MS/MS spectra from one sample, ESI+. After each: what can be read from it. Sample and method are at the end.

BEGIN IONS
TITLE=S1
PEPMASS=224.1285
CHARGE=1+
120.081 24 C8H10N+ loss of C4H8O3
121.029 10 C7H5O2+ loss of C5H13NO
121.084 10
165.055 100 C9H9O3+ loss of C3H9N
166.058 11
206.079 4
224.128 11 precursor
END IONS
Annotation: Likely formula C12H18NO3 ([M]+, ion C12H18NO3+). Retention time: 43 s.
Chance of each structure for C12H18NO3 [M]+: 4-Hydroxybenzoylcholine, C[N+](C)(C)CCOC(=O)c1ccc(O)cc1 0.31 | none of these 0.69

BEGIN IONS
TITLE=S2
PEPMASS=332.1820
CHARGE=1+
86.097 100 C5H12N+
116.071 42 C5H10NO2+
132.102 17 C6H14NO2+
137.060 40 C8H9O2+ loss of C6H17N3O4
155.034 29 C7H7O4+ loss of C7H19N3O2
185.165 29 C10H21N2O+ loss of C4H5NO5
191.059 26
207.032 23
215.142 24 C13H17N3+•
218.138 16 C10H20NO4+ loss of C4H6N2O2
END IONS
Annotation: Best ion formula, uncertain: C14H26N3O6+. This spectrum alone may not be enough to confirm it. Retention time: 42 s.

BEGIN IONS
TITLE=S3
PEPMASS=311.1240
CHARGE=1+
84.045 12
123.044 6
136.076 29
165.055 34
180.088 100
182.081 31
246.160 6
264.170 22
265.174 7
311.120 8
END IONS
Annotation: Best ion formula, uncertain: C14H19N2O6+. Retention time: 43 s.

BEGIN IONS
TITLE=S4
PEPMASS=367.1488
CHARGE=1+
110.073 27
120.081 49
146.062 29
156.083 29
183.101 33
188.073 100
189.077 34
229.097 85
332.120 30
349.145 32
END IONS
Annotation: Best ion formula, uncertain: C17H23N2O7+. This spectrum alone may not be enough to confirm it. Much of the strong signal is not assigned to this ion. Retention time: 62 s.

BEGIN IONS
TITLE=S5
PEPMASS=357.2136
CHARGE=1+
84.081 25 C5H10N+
86.097 100 C5H12N+
115.087 92 C5H11N2O+
116.072 47
129.102 68 C6H13N2O+
147.076 36 C5H11N2O3+
197.132 30
199.181 33 C11H23N2O+ loss of C5H6N2O4
244.129 74 C10H18N3O4+ loss of C6H11NO
357.215 88 precursor
END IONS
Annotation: Likely formula C16H28N4O5 ([M+H]+, ion C16H29N4O5+). Retention time: 41 s.

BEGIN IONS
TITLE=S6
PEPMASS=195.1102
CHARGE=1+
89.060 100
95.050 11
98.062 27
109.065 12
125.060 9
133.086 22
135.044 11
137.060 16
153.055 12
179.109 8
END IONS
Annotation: By mass alone: 133.086 C6H13O3+, 89.060 C4H9O2+. Commonly read as 133.086 (polyethylene glycol unit), 89.060 (polyethylene glycol unit), though other structures fit. No formula scored well. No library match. Retention time: 52 s.

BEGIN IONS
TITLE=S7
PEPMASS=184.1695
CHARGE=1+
85.065 18 C5H9O+ loss of C6H13N
97.065 12 C6H9O+ loss of C5H13N
107.086 14 C8H11+ loss of C3H11NO
109.065 18
111.081 12 C7H11O+ loss of C4H11N
123.081 12
125.060 21
128.107 100 C7H14NO+ loss of C4H8
151.075 12
167.107 15
END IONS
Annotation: Likely formula C11H21NO ([M+H]+, ion C11H22NO+). Retention time: 73 s.

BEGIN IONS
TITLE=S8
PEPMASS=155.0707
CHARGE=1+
95.050 49 C6H7O+ loss of C2H4O2
95.086 31
97.065 64 C6H9O+ loss of C2H2O2
99.044 32 C5H7O2+ loss of C3H4O
109.065 32 C7H9O+ loss of CH2O2
110.072 100
111.081 52 C7H11O+ loss of CO2
114.092 41
139.075 40
140.047 33 C7H8O3+•
END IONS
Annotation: Likely formula C8H10O3 ([M+H]+, ion C8H11O3+). Retention time: 63 s.

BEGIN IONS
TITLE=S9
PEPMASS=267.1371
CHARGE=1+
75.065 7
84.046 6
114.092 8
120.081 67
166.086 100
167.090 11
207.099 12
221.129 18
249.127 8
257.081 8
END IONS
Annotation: By mass alone: 120.081 C8H10N+, 114.092 C6H12NO+. Commonly read as 120.081 (phenylalanine immonium), though other structures fit. Ranked ion formulas (unconfirmed): C10H23N2O4S+, score 0.17. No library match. Retention time: 64 s.

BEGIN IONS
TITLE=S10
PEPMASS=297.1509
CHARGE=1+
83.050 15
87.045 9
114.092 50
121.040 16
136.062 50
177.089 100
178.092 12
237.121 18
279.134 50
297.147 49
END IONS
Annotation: By mass alone: 136.062 C5H6N5+, 87.045 C4H7O2+, 83.050 C5H7O+. Commonly read as 136.062 (protonated adenine), though other structures fit. No formula scored well. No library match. Retention time: 68 s.

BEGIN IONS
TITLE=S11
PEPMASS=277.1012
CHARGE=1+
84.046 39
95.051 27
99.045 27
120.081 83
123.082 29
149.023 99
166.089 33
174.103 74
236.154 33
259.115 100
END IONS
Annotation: By mass alone: 120.081 C8H10N+. Commonly read as 120.081 (phenylalanine immonium), though other structures fit. No formula scored well. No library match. Retention time: 75 s.

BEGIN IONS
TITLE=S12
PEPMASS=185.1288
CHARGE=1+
81.070 7 C6H9+ loss of C3H8N2O2
98.060 12 C5H8NO+ loss of C4H9NO
100.076 7 C5H10NO+ loss of C4H7NO
109.065 11 C7H9O+ loss of C2H8N2O
125.107 26
126.091 100 C7H12NO+ loss of C2H5NO
127.095 9
141.091 7 C8H13O2+ loss of CH4N2
143.118 14 C7H15N2O+ loss of C2H2O
185.129 22 precursor
END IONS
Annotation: Likely formula C9H16N2O2 ([M+H]+, ion C9H17N2O2+). Retention time: 46 s.
Chance of each structure for C9H16N2O2 [M+H]+: N-[3-(2-oxopyrrolidin-1-yl)propyl]acetamide, CC(=O)NCCCN1CCCC1=O 0.47 | none of these 0.53

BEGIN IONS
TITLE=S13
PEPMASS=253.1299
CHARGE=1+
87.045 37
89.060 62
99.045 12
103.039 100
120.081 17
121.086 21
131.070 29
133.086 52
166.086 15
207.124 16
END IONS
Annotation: Neutral losses: CH2O2 to 207.124. By mass alone: 133.086 C6H13O3+, 131.070 C6H11O3+, 121.086 C5H13O3+, 120.081 C8H10N+, 103.039 C4H7O3+, 89.060 C4H9O2+, 87.045 C4H7O2+. Commonly read as 133.086 (polyethylene glycol unit), 120.081 (phenylalanine immonium), 89.060 (polyethylene glycol unit), though other structures fit. Ranked ion formulas (unconfirmed): C11H17N4O3+, score 0.47. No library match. Retention time: 70 s.

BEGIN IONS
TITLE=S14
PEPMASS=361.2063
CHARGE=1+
86.097 73 C5H12N+
102.092 28 C5H12NO+
119.082 100 C4H11N2O2+
140.047 75 C7H8O3+•
155.070 83 C8H11O3+
181.049 41 C9H9O4+ loss of C6H20N4O2
195.076 30 C9H11N2O3+ loss of C6H18N2O3
199.064 76 C12H9NO2+•
230.111 84
245.069 28
END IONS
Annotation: Best ion formula, uncertain: C15H29N4O6+. A better scan would help confirm this. Retention time: 62 s.

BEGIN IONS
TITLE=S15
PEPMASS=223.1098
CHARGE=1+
111.081 4 C7H11O+ loss of C4H4N2O2
120.081 100 C8H10N+ loss of C3H5NO3
121.084 10
149.060 3
165.055 5 C9H9O3+ loss of C2H6N2
166.086 60 C9H12NO2+ loss of C2H3NO
167.090 7
177.102 21 C10H13N2O+ loss of CH2O2
178.086 6 C10H12NO2+ loss of CH3NO
200.077 5
END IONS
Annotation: [M+H]+ of C11H14N2O3; a weak lead is Glycyl-phenylalanine, NCC(=O)NC(Cc1ccccc1)C(=O)O or something close to it. Retention time: 64 s.
Chance of each structure for C11H14N2O3 [M+H]+: Glycyl-phenylalanine, NCC(=O)NC(Cc1ccccc1)C(=O)O 0.11 | none of these 0.89

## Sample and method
Source: Homo sapiens
Mass spectrometer: Q Exactive
Preparation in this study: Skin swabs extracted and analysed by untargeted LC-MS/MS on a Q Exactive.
Sample metadata: material: skin swab
Data set: MS Person Group 2
